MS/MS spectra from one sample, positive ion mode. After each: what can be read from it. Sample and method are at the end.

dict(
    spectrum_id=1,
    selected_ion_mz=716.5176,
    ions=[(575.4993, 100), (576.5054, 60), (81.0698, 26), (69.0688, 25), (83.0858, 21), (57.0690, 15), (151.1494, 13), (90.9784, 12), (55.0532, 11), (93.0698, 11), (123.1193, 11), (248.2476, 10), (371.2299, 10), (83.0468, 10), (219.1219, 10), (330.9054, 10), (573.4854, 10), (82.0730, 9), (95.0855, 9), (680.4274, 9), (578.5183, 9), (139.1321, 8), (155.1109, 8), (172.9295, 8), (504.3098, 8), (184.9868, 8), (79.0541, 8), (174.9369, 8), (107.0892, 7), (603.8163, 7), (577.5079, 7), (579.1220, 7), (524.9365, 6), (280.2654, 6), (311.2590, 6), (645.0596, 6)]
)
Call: Neutral losses: C2H8NO4P to 575.4993. Fragments with one fitting formula: 95.0855 C7H11+, 93.0698 C7H9+, 83.0858 C6H11+, 81.0698 C6H9+, 79.0541 C6H7+. Formula: undetermined. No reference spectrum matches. RT 1158 s.

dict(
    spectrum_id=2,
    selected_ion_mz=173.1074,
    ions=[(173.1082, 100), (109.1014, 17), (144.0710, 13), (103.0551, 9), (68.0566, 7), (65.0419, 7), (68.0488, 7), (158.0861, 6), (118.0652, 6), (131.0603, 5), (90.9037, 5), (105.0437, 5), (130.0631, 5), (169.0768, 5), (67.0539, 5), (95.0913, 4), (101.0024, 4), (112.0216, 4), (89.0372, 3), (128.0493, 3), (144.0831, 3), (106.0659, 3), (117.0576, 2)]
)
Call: Tentative composition C11H13N2+. RT 1163 s.

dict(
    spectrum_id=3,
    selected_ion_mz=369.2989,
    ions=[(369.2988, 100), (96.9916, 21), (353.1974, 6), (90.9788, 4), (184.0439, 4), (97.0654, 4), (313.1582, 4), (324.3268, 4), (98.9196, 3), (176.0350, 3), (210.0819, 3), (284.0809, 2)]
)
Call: Tentative composition C22H41O4+. RT 1165 s.

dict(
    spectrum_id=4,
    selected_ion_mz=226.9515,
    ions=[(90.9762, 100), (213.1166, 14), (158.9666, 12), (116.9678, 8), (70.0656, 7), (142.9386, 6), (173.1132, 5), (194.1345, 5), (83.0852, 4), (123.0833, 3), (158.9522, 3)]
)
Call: Likely salt cluster ion: C3HO4F3Na3+. A better scan would help confirm this. (p = 0.95). RT 1168 s.

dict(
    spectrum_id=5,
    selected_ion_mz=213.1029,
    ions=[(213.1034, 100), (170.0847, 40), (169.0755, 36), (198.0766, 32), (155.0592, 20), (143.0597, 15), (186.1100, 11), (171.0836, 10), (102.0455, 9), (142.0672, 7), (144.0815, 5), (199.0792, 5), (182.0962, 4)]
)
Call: Ion C13H13N2O+, likely [M+H]+ of C13H12N2O; structure open. A better scan would help confirm this. (p = 0.82). RT 1161 s.
Chance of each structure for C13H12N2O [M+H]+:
Harmine, COc1ccc2c(c1)[nH]c1c(C)nccc12 0.26
6-Methoxyharman, COc1ccc2[nH]c3c(C)nccc3c2c1 0.13
not listed 0.61
Peak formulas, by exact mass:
m/z 143.0597 C9H7N2+ (C4H6O lost)
m/z 144.0815 C10H10N+ (C3H3NO lost)
m/z 169.0755 C11H9N2+ (C2H4O lost)
m/z 170.0847 C11H10N2+•
m/z 213.1034 precursor

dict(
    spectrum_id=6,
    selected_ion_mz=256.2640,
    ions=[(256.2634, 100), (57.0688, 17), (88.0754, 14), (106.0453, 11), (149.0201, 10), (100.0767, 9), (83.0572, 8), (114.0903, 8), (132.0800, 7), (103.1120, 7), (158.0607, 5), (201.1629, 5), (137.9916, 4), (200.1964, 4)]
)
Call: Composition C16H34NO+; not identified further. A better scan would help confirm this. RT 1161 s.

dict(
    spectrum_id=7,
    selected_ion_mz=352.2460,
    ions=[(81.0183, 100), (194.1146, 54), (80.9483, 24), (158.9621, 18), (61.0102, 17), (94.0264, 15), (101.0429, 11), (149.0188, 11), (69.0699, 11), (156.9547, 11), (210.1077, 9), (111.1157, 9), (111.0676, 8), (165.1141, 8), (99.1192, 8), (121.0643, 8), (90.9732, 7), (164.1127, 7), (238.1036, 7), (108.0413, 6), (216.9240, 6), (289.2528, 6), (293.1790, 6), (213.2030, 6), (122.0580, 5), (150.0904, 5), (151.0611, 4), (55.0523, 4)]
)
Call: Tentative composition C18H35NNaO4+. (p = 0.62). RT 1161 s.
Chance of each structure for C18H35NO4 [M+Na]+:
CCCCCCCCC1OOC(CCCCCCCC(N)=O)O1 (in silico) 0.14
not listed 0.86
Peak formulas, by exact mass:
m/z 69.0699 C5H9+
m/z 81.0183 CH5O4+
m/z 94.0264 C3H5NNaO+
m/z 108.0413 C4H7NNaO+
m/z 121.0643 C8H9O+
m/z 122.0580 C5H9NNaO+
m/z 194.1146 C9H17NNaO2+ (C9H18O2 lost)

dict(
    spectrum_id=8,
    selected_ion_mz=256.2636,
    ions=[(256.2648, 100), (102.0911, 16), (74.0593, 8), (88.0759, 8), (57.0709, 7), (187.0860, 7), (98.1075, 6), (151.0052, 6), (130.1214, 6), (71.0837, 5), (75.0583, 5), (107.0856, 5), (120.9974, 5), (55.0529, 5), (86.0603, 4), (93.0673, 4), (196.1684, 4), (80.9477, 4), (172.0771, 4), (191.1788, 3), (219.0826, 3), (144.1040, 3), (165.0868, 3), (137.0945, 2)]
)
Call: Ion C16H34NO+, likely [M+H]+ of C16H33NO; structure open. RT 1162 s.

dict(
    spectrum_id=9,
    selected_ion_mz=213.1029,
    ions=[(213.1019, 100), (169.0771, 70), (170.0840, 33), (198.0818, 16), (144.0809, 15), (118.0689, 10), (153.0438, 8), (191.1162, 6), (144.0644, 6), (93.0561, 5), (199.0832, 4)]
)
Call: Tentative composition C13H13N2O+. A better scan would help confirm this. (p = 0.75). RT 1162 s.
Chance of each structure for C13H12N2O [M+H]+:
Harmine, COc1ccc2c(c1)[nH]c1c(C)nccc12 0.27
6-Methoxyharman, COc1ccc2[nH]c3c(C)nccc3c2c1 0.05
7-methoxy-1-methyl-2H-pyrido[3,4-b]indole, COc1ccc2c3cc[nH]c(C)c-3nc2c1 0.03
not listed 0.65
Peak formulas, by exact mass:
m/z 144.0809 C10H10N+ (C3H3NO lost)
m/z 169.0771 C11H9N2+ (C2H4O lost)
m/z 170.0840 C11H10N2+•
m/z 213.1019 precursor

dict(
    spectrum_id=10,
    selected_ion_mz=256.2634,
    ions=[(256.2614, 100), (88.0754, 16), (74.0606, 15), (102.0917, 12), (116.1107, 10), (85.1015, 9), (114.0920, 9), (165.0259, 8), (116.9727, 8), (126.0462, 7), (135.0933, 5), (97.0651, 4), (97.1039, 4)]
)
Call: Formula candidates: C16H34NO+, score 0.80. Top candidate: [M+H]+ of C16H33NO. Under C16H34NO+: main product ions: 114.0920 C6H12NO+, 102.0917 C5H12NO+, 97.0651 C6H9O+, 88.0754 C4H10NO+, 85.1015 C6H13+, 74.0606 C3H8NO+. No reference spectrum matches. RT 1160 s.

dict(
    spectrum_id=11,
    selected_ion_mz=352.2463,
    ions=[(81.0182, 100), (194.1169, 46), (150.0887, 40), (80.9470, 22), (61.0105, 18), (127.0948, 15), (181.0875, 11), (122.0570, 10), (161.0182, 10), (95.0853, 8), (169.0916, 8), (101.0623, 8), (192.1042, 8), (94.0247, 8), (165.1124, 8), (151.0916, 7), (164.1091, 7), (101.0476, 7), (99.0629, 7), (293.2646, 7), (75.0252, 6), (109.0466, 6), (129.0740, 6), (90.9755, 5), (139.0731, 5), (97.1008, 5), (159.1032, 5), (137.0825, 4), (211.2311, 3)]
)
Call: Tentative composition C18H35NNaO4+. (p = 0.62). RT 1161 s.
Chance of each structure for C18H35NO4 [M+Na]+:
CCCCCCCCC1OOC(CCCCCCCC(N)=O)O1 (in silico) 0.14
not listed 0.86
Peak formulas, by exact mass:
m/z 81.0182 CH5O4+
m/z 95.0853 C7H11+
m/z 97.1008 C7H13+
m/z 122.0570 C5H9NNaO+
m/z 139.0731 C6H12NaO2+
m/z 150.0887 C7H13NNaO+
m/z 165.1124 C7H17O4+ (C11H18NNa lost)

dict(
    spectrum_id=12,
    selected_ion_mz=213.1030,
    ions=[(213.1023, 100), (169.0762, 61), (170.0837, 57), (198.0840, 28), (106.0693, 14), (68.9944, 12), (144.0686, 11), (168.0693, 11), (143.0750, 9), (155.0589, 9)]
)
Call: Likely Harmine, COc1ccc2c(c1)[nH]c1c(C)nccc12 (C13H12N2O, [M+H]+). Likely class: Harmala alkaloids. (p = 0.85). RT 1160 s.
Chance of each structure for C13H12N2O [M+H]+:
Harmine, COc1ccc2c(c1)[nH]c1c(C)nccc12 0.85
not listed 0.15
Peak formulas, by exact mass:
m/z 144.0686 C9H8N2+•
m/z 168.0693 C11H8N2+•
m/z 169.0762 C11H9N2+ (C2H4O lost)
m/z 170.0837 C11H10N2+•
m/z 213.1023 precursor

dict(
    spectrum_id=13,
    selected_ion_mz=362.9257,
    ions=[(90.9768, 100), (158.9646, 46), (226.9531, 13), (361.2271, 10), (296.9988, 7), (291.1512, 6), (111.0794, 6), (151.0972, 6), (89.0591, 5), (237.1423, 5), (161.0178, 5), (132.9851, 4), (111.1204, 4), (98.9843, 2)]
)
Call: Likely salt cluster ion: C5H5O10Na6+. (p = 0.94). RT 1154 s.

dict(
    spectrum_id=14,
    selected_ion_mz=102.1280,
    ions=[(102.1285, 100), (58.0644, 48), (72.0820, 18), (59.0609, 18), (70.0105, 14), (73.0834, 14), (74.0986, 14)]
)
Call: Composition C6H16N+; not identified further. A better scan would help confirm this. RT 1153 s.

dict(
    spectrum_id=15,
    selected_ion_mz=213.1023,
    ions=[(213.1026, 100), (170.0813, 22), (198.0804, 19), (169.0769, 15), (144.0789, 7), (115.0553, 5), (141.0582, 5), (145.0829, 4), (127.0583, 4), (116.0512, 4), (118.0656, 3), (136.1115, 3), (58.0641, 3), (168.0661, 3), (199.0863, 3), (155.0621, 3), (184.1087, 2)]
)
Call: Composition C13H13N2O+; not identified further. A better scan would help confirm this. RT 1159 s.

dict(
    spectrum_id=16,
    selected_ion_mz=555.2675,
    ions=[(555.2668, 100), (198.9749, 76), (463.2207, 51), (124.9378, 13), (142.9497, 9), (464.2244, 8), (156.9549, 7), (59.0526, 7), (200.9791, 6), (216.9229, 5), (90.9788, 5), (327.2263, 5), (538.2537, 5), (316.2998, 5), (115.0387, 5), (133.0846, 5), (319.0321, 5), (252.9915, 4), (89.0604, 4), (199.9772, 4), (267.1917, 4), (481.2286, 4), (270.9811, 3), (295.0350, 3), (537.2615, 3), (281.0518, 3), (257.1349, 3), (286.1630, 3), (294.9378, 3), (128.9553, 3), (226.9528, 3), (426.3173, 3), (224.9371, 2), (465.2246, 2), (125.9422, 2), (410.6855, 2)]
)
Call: Fragments with one fitting formula: 115.0387 C5H7O3+, 89.0604 C4H9O2+. Formula: undetermined. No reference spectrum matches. RT 1168 s.

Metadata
Species: Pseudomonas aeruginosa
Acquired on: timsTOF Pro
Study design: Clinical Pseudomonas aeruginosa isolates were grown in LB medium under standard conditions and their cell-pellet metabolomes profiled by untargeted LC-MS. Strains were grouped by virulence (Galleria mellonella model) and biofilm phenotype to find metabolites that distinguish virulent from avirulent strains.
Sample metadata: time: grown to OD600 about 2; strain: isolate ZG302383; material: bacterial cell pellet; medium: LB medium; extract: methanol; method: reversed-phase C18 LC-MS, ESI positive, timsTOF Pro
Project: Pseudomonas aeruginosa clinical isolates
Keywords: Pseudomonas aeruginosa
